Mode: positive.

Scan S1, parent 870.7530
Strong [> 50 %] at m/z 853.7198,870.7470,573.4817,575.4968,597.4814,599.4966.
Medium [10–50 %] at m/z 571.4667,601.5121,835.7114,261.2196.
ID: Ion formula C55H100NO6+; adduct and structure open. This scan alone may not settle the call. It comes off at 10.0 min.

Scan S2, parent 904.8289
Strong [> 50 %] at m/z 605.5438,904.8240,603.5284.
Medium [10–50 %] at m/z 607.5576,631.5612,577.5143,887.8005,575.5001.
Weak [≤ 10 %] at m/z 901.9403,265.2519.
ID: Fragments: 887.8005 C57H107O6+, 631.5612 C41H75O4+, 577.5143 C37H69O4+, 575.5001 C37H67O4+, 265.2519 C18H33O+. Ion formula C57H110NO6+; adduct and structure open. It comes off at 10.9 min.

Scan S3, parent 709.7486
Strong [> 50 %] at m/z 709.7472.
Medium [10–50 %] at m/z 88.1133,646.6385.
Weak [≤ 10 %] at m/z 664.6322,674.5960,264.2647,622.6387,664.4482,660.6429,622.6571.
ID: Low-mass fragments fit 88.1133 C5H14N+. It comes off at 9.2 min.

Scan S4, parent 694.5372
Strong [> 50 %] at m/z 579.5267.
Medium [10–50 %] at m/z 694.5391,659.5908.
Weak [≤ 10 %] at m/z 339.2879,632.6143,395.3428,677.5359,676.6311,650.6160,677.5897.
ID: Ion formula C37H77NO8P+; adduct and structure open. It comes off at 8.9 min.

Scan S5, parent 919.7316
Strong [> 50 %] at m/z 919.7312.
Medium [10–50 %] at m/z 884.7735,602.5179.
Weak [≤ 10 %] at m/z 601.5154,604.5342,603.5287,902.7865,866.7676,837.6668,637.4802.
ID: Ion formula C57H100NaO7+; adduct and structure open. Another ion of the same compound would help confirm this. It comes off at 9.5 min.

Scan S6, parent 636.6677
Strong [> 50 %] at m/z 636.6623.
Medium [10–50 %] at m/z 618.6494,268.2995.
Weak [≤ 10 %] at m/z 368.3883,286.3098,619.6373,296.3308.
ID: Fragments: 618.6494 C42H84NO+, 368.3883 C24H50NO+, 286.3098 C18H40NO+, 268.2995 C18H38N+. [M+H]+ of C42H85NO2; a weak lead is N-[(2S,3R)-3-hydroxyoctadecan-2-yl]tetracosanamide, CCCCCCCCCCCCCCCCCCCCCCCC(=O)NC(C)C(O)CCCCCCCCCCCCCCC or something close to it. (p = 0.53). It comes off at 9.3 min.
Structure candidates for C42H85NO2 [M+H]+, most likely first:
N-[(2S,3R)-3-hydroxyoctadecan-2-yl]tetracosanamide, CCCCCCCCCCCCCCCCCCCCCCCC(=O)NC(C)C(O)CCCCCCCCCCCCCCC 0.53
N-(1-hydroxyoctadecan-2-yl)tetracosanamide, CCCCCCCCCCCCCCCCCCCCCCCC(=O)NC(CO)CCCCCCCCCCCCCCCC 0.05
other 0.42

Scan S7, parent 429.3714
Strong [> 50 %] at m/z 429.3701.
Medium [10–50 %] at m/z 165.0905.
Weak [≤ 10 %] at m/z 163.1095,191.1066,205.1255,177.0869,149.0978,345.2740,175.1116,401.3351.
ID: Candidate ion formulas, none certain: C29H49O2+ (42% of fragment height). If C29H49O2+: main product ions: 191.1066 C12H15O2+, 165.0905 C10H13O2+. It comes off at 9.1 min.

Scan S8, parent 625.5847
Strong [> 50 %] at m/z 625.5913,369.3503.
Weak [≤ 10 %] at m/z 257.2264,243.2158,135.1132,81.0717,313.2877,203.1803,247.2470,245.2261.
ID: [M+H]+ of C43H76O2; a weak lead is Cholesteryl palmitate, CCCCCCCCCCCCCCCC(=O)OC1CCC2(C)C(=CCC3C2CCC2(C)C(C(C)CCCC(C)C)CCC32)C1 or something close to it. This scan alone may not settle the call. (p = 0.51). It comes off at 10.9 min.
Structure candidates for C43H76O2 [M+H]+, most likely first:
Cholesteryl palmitate, CCCCCCCCCCCCCCCC(=O)OC1CCC2(C)C(=CCC3C2CCC2(C)C(C(C)CCCC(C)C)CCC32)C1 0.51
CCCCCCCCCCCCCCCC(=O)OC1CCC2(C)C(=CCC3C2CCC2(C)C(CCCCCCCC)CCC32)C1 0.03
CCCCCCCCCCCCCCCC(=O)OC1CCC2(C)C(=CCC3C4CC(C(C)CCCC(C)C)CC4C(C)CC32)C1 0.03
other 0.43

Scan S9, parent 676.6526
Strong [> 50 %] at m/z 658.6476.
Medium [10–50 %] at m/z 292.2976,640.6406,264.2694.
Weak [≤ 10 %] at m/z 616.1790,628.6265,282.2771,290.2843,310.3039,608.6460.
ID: Losses from the precursor: H2O to 658.6476. Fragments: 658.6476 C44H84NO2+, 640.6406 C44H82NO+, 292.2976 C20H38N+, 264.2694 C18H34N+. Tentatively the lipid Cer 44:2;O2 (C44H85NO3, [M+H]+). (p = 0.99). It comes off at 8.9 min.

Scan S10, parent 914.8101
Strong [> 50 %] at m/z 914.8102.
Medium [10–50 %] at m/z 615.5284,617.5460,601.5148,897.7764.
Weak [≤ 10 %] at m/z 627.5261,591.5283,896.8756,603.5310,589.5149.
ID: Fragment formulas: 617.5460 C40H73O4+, 603.5310 C39H71O4+, 601.5148 C39H69O4+. Ion formula C58H108NO6+; adduct and structure open. It comes off at 10.6 min.

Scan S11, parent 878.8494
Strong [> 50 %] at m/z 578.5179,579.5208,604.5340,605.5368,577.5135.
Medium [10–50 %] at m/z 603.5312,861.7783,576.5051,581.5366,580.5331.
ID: Tentative composition C56H112NO5+. Some main peaks are unassigned, so the spectrum may be mixed. It comes off at 10.6 min.

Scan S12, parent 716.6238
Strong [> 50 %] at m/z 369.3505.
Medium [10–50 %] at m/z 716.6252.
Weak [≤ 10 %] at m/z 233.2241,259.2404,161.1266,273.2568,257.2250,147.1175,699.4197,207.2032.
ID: Tentatively the lipid CE 22:5 (C49H78O2, [M+NH4]+). (p = 0.69). It comes off at 10.7 min.

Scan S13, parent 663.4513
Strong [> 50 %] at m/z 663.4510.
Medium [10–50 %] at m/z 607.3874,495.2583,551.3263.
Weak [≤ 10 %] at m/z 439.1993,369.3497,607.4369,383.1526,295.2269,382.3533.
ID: Peaks explained: 607.3874 C38H56O4P+, 551.3263 C34H48O4P+, 439.1993 C26H32O4P+, 369.3497 C27H45+. [M+H]+ of C42H63O4P; probably Tris(2,4-di-tert-butylphenyl)phosphate, CC(C)(C)c1ccc(OP(=O)(Oc2ccc(C(C)(C)C)cc2C(C)(C)C)Oc2ccc(C(C)(C)C)cc2C(C)(C)C)c(C(C)(C)C)c1 or a near isomer. Class: Organic phosphoric acids and derivatives. (p = 0.74). It comes off at 9.7 min.
Structure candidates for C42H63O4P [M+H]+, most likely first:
Tris(2,4-di-tert-butylphenyl)phosphate, CC(C)(C)c1ccc(OP(=O)(Oc2ccc(C(C)(C)C)cc2C(C)(C)C)Oc2ccc(C(C)(C)C)cc2C(C)(C)C)c(C(C)(C)C)c1 0.39
tris(3,5-ditert-butylphenyl) phosphate, CC(C)(C)c1cc(OP(=O)(Oc2cc(C(C)(C)C)cc(C(C)(C)C)c2)Oc2cc(C(C)(C)C)cc(C(C)(C)C)c2)cc(C(C)(C)C)c1 0.04
other 0.57

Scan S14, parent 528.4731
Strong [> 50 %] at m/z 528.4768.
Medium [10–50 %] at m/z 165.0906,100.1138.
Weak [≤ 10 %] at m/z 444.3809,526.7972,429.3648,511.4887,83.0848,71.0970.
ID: Fragments: 444.3809 C29H50NO2+, 165.0906 C10H13O2+. Tentative composition C35H62NO2+. (p = 0.75). It comes off at 8.9 min.

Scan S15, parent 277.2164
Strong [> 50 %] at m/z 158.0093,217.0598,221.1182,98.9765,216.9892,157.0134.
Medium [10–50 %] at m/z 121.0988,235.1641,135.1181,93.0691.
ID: Low-mass fragments fit 135.1181 C10H15+. It comes off at 9.5 min.

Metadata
Source: Homo sapiens
Study design: Serum from people with fatty liver disease (NAFLD/NASH) was collected at baseline and after 1 and 12 months of subcutaneous leptin treatment. The study asks how the serum metabolome changes during leptin administration.
Material: serum
Time: baseline
Treatment: subcutaneous leptin
Clinical group: fatty liver disease (NAFLD)
Method: positive mode QTOF
Project: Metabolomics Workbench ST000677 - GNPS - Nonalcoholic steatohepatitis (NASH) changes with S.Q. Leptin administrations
